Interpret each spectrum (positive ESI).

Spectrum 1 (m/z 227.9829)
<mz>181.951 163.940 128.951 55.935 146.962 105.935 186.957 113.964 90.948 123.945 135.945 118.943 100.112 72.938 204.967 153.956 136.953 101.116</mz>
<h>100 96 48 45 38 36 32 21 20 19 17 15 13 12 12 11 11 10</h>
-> Reads as inorganic or metal-containing ion. tR 840 s.

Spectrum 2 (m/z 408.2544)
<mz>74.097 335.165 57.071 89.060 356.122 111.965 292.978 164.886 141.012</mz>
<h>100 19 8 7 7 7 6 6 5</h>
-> Fragments with one fitting formula: 89.060 C4H9O2+, 74.097 C4H12N+, 57.071 C4H9+. Tentative formulas, best first: C26H34NO3+ (62% of fragment height). tR 720 s.

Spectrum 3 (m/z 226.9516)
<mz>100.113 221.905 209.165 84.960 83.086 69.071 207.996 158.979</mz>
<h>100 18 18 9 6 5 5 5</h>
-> Reads as inorganic or metal-containing ion. A better scan would help confirm this. tR 839 s.

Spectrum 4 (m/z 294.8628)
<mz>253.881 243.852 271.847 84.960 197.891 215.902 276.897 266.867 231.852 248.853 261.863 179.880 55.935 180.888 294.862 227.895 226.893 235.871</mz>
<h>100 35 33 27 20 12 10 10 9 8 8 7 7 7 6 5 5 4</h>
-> Reads as inorganic or metal-containing ion. tR 840 s.

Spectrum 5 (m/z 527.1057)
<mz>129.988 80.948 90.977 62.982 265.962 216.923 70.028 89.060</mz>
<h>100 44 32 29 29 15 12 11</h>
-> Reads as inorganic or metal-containing ion. tR 757 s.

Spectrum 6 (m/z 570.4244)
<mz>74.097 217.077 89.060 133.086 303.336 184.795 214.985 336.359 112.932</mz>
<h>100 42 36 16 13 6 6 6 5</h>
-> Fragments with one fitting formula: 133.086 C6H13O3+, 89.060 C4H9O2+, 74.097 C4H12N+. Possible markers: 133.086 (polyethylene glycol unit), 89.060 (polyethylene glycol unit). tR 723 s.

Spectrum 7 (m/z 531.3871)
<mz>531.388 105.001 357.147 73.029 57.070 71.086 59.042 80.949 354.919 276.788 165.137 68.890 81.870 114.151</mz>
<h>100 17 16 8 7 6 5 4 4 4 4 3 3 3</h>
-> Fragments with one fitting formula: 73.029 C3H5O2+, 71.086 C5H11+, 57.070 C4H9+. tR 746 s.

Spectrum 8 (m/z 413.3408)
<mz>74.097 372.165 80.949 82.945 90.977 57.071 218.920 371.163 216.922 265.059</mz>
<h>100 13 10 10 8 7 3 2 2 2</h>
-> Fragments with one fitting formula: 74.097 C4H12N+, 57.071 C4H9+. tR 819 s.

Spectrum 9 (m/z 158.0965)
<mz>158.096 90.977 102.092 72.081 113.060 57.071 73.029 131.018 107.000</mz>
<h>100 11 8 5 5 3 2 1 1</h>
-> Tentative composition C11H12N+. Possibly formed in the source. tR 745 s.

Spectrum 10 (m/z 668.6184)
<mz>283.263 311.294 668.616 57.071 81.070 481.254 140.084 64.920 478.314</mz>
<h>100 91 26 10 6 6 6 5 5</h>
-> Composition C41H82NO5+; not identified further. tR 818 s.

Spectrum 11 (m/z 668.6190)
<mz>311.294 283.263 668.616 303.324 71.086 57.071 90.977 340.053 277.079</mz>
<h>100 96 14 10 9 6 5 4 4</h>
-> Composition C41H82NO5+; not identified further. tR 791 s.

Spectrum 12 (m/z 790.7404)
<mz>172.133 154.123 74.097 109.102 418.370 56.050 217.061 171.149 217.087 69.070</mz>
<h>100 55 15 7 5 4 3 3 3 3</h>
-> Fragments with one fitting formula: 172.133 C9H18NO2+, 154.123 C9H16NO+, 109.102 C8H13+, 74.097 C4H12N+. tR 731 s.

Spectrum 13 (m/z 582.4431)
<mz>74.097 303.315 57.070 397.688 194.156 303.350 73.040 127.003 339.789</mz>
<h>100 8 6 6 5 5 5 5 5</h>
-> Fragments with one fitting formula: 74.097 C4H12N+, 73.040 C2H5N2O+, 57.070 C4H9+. tR 757 s.

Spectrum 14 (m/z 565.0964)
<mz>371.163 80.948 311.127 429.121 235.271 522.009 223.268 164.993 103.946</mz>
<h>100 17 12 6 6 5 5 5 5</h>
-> Reads as inorganic or metal-containing ion. A better scan would help confirm this. tR 807 s.

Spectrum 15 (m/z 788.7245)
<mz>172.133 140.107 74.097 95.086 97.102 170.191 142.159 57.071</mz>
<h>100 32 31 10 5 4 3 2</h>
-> Fragments with one fitting formula: 172.133 C9H18NO2+, 140.107 C8H14NO+, 95.086 C7H11+, 74.097 C4H12N+. tR 709 s.

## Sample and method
Source given for the study: environmental samples
Instrument: Q Exactive HF
Preparation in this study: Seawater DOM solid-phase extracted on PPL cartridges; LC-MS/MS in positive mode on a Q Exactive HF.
Setting: incubation experiment E2
Method: LC-MS/MS positive mode, Q Exactive HF
Extract: PPL solid-phase extraction
Material: seawater dissolved organic matter
Dataset: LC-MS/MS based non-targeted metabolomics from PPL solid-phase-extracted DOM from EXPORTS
Tags: DOM, LC-MS/MS
